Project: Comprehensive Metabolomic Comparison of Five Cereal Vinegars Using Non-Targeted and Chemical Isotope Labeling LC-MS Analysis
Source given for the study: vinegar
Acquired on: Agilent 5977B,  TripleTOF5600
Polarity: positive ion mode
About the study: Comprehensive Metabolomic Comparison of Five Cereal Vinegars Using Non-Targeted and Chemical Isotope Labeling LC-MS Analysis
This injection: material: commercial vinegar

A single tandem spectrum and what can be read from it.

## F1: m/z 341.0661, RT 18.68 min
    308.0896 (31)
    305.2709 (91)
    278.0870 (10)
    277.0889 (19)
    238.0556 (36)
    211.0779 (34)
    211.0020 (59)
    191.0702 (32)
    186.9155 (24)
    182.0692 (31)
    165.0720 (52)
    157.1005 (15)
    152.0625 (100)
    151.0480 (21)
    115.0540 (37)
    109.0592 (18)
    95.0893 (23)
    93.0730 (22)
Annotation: Low-mass fragments fit 115.0540 C9H7+. No confident formula. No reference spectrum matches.
